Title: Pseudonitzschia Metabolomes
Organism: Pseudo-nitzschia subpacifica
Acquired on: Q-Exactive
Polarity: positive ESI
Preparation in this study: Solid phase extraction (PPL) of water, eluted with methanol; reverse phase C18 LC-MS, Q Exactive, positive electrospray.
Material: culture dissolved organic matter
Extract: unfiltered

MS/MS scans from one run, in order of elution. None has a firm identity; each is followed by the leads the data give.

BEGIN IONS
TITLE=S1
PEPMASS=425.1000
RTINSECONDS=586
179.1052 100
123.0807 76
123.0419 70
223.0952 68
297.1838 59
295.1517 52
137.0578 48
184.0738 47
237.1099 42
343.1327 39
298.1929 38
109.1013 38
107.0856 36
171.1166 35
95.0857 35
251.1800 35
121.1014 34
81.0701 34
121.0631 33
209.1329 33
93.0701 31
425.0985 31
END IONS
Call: Small ions: 171.1166 C13H15+, 123.0807 C8H11O+, 121.1014 C9H13+, 109.1013 C8H13+, 107.0856 C8H11+, 95.0857 C7H11+, 93.0701 C7H9+, 81.0701 C6H9+. No confident formula. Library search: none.

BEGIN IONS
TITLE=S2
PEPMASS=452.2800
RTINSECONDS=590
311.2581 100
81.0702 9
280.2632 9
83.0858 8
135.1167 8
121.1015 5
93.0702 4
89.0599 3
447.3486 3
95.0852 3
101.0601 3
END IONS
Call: Ranked ion formulas (unconfirmed): C28H38NO4+ (82% of fragment height). Under C28H38NO4+: peaks explained: 135.1167 C10H15+, 121.1015 C9H13+, 83.0858 C6H11+, 81.0702 C6H9+. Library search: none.

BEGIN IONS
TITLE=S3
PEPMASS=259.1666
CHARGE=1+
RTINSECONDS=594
259.1679 100 C15H24NaO2+ (precursor)
163.1481 21 C12H19+ (C3H5NaO2 lost)
95.0855 14 C7H11+ (C8H13NaO2 lost)
107.0857 13 C8H11+ (C7H13NaO2 lost)
173.1325 12 C13H17+ (C2H7NaO2 lost)
81.0701 6 C6H9+ (C9H15NaO2 lost)
131.0858 5 C10H11+ (C5H13NaO2 lost)
97.0650 5 C6H9O+ (C9H15NaO lost)
121.1009 5 C9H13+ (C6H11NaO2 lost)
119.0857 4 C9H11+ (C6H13NaO2 lost)
83.0859 4 C6H11+ (C9H13NaO2 lost)
157.1014 4 C12H13+ (C3H11NaO2 lost)
125.0964 4 C8H13O+ (C7H11NaO lost)
93.0698 4 C7H9+ (C8H15NaO2 lost)
105.0698 4 C8H9+ (C7H15NaO2 lost)
79.0543 4 C6H7+ (C9H17NaO2 lost)
199.1483 3 C15H19+ (H5NaO2 lost)
181.1583 3 C12H21O+ (C3H3NaO lost)
109.1015 3 C8H13+ (C7H11NaO2 lost)
211.0676 3
147.0795 3
97.1013 3 C7H13+ (C8H11NaO2 lost)
END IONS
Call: Likely formula C15H24O2 ([M+Na]+, ion C15H24NaO2+).

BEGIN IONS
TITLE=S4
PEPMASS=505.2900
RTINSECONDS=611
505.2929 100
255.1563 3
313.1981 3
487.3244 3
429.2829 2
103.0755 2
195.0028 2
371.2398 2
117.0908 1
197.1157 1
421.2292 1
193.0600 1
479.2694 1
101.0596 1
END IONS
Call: Small ions: 117.0908 C6H13O2+, 103.0755 C5H11O2+, 101.0596 C5H9O2+. No confident formula. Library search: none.

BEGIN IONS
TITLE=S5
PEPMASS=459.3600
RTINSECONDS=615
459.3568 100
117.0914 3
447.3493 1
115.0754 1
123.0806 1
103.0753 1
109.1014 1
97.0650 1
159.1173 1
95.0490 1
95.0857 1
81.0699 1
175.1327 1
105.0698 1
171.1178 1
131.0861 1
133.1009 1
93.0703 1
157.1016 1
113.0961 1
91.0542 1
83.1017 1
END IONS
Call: Small ions: 159.1173 C12H15+, 157.1016 C12H13+, 133.1009 C10H13+, 131.0861 C10H11+, 123.0806 C8H11O+, 117.0914 C6H13O2+, 115.0754 C6H11O2+, 113.0961 C7H13O+, 109.1014 C8H13+, 105.0698 C8H9+, 103.0753 C5H11O2+, 97.0650 C6H9O+, 95.0857 C7H11+, 95.0490 C6H7O+, 93.0703 C7H9+, 91.0542 C7H7+, 81.0699 C6H9+. No confident formula. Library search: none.

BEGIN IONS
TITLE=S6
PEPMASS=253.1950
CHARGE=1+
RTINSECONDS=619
253.1954 100 C19H25+ (precursor)
235.1329 35
189.1638 23 C14H21+ (C5H4 lost)
183.1172 18 C14H15+ (C5H10 lost)
211.1485 17 C16H19+ (C3H6 lost)
149.1326 17 C11H17+ (C8H8 lost)
169.1013 16 C13H13+ (C6H12 lost)
171.1170 16 C13H15+ (C6H10 lost)
207.1746 15
197.1325 13 C15H17+ (C4H8 lost)
147.1168 13 C11H15+ (C8H10 lost)
133.1012 11 C10H13+ (C9H12 lost)
129.0698 10 C10H9+ (C9H16 lost)
95.0857 10 C7H11+ (C12H14 lost)
81.0700 10 C6H9+ (C13H16 lost)
121.1015 9 C9H13+ (C10H12 lost)
109.1015 8 C8H13+ (C11H12 lost)
157.1012 8 C12H13+ (C7H12 lost)
185.1326 8 C14H17+ (C5H8 lost)
143.0859 7 C11H11+ (C8H14 lost)
141.0700 7 C11H9+ (C8H16 lost)
107.0855 7 C8H11+ (C11H14 lost)
END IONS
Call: Ion formula C19H25+; adduct and structure open. This scan alone may not settle the call.

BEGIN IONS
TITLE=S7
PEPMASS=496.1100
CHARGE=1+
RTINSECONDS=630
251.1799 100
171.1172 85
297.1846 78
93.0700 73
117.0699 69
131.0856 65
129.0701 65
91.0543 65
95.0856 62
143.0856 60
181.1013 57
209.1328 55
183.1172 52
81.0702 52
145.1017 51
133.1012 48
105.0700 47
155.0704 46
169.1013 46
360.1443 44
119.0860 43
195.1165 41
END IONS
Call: Small ions: 171.1172 C13H15+, 169.1013 C13H13+, 155.0704 C8H11O3+, 145.1017 C11H13+, 143.0856 C11H11+, 133.1012 C10H13+, 131.0856 C10H11+, 129.0701 C10H9+, 119.0860 C9H11+, 117.0699 C9H9+, 105.0700 C8H9+, 95.0856 C7H11+, 93.0700 C7H9+, 91.0543 C7H7+, 81.0702 C6H9+. No confident formula. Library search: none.

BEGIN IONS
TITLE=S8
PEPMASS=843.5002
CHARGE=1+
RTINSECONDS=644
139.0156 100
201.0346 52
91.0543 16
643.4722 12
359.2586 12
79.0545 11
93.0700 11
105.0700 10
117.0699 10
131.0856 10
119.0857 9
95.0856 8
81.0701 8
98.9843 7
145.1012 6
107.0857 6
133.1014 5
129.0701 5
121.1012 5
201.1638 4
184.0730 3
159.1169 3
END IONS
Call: Small ions: 145.1012 C11H13+, 133.1014 C10H13+, 131.0856 C10H11+, 129.0701 C10H9+, 119.0857 C9H11+, 117.0699 C9H9+, 107.0857 C8H11+, 105.0700 C8H9+, 95.0856 C7H11+, 93.0700 C7H9+, 91.0543 C7H7+, 81.0701 C6H9+, 79.0545 C6H7+. No confident formula. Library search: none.

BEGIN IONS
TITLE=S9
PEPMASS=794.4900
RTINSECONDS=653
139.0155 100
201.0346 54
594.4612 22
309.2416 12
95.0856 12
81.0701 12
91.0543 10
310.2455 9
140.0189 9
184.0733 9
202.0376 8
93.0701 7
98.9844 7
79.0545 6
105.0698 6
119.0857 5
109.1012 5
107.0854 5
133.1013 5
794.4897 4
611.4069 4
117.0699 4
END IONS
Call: Small ions: 119.0857 C9H11+, 109.1012 C8H13+, 105.0698 C8H9+, 95.0856 C7H11+, 93.0701 C7H9+, 91.0543 C7H7+, 81.0701 C6H9+, 79.0545 C6H7+. No confident formula. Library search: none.

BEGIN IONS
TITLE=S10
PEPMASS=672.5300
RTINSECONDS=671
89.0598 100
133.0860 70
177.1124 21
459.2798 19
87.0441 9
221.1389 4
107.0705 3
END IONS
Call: Small ions: 133.0860 C6H13O3+, 89.0598 C4H9O2+, 87.0441 C4H7O2+. No confident formula. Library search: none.

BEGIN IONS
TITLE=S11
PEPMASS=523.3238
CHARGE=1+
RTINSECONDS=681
523.3240 100 C27H48NaO8+ (precursor)
463.3035 59 C25H44NaO6+ (C2H4O2 lost)
365.2671 14 C20H38NaO4+ (C7H10O4 lost)
403.2816 11 C23H40NaO4+ (C4H8O4 lost)
381.2991 10 C23H41O4+ (C4H7NaO4 lost)
181.0473 5 C7H10NaO4+
246.3048 3
331.2580 3
276.2814 3
97.1012 3 C7H13+
330.8062 3
193.7795 3
81.9531 3
END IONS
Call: Likely formula C27H48O8 ([M+Na]+, ion C27H48NaO8+).
Candidates for C27H48O8 [M+Na]+, with the chance of each: 0.30 2,3-diacetyloxypropyl 12-acetyloxyoctadecanoate, CCCCCCC(CCCCCCCCCCC(=O)OCC(COC(C)=O)OC(C)=O)OC(C)=O; 0.13 1,3-diacetyloxypropan-2-yl 12-acetyloxyoctadecanoate, CCCCCCC(CCCCCCCCCCC(=O)OC(COC(C)=O)COC(C)=O)OC(C)=O; 0.10 CCCCCCCC(CCCCCCCCCC(=O)OCC(COC(C)=O)OC(C)=O)OC(C)=O; 0.05 2,3-diacetyloxypropyl 10-acetyloxyoctadecanoate, CCCCCCCCC(CCCCCCCCC(=O)OCC(COC(C)=O)OC(C)=O)OC(C)=O; 0.04 2,3-diacetyloxypropyl 3-acetyloxyoctadecanoate, CCCCCCCCCCCCCCCC(CC(=O)OCC(COC(C)=O)OC(C)=O)OC(C)=O; 0.38 something else

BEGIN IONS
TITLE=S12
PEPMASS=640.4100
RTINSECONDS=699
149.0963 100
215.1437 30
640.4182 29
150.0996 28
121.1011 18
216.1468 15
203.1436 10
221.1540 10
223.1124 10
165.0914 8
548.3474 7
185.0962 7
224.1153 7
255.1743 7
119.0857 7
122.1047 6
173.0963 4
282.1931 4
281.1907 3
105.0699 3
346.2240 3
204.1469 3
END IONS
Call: Small ions: 165.0914 C10H13O2+, 149.0963 C10H13O+, 121.1011 C9H13+, 119.0857 C9H11+. No confident formula. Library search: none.

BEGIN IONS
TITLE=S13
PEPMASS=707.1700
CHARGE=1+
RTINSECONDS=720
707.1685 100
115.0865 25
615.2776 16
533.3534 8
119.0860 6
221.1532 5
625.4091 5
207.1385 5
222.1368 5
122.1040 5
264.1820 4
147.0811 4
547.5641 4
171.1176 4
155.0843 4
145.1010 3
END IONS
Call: Small ions: 145.1010 C11H13+, 119.0860 C9H11+, 115.0865 C5H11N2O+. No confident formula. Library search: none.

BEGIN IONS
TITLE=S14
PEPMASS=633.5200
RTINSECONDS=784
633.5178 100 C36H70N2NaO5+ (precursor)
137.0687 17 C5H10N2NaO+
391.2932 16 C21H40N2NaO3+
611.0085 1
610.6597 1
383.8428 1
625.4875 1
610.5096 1
376.0030 1
157.9068 1
611.3402 1
126.8352 1
192.1086 1
END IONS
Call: [M+Na]+ of C36H70N2O5; a weak lead is (3-(tetradecanoyloxy)hexadecanoyl)lysine, CCCCCCCCCCCCCC(=O)OC(CCCCCCCCCCCCC)CC(=O)NC(CCCCN)C(=O)O or something close to it. Another ion of the same compound would help confirm this.
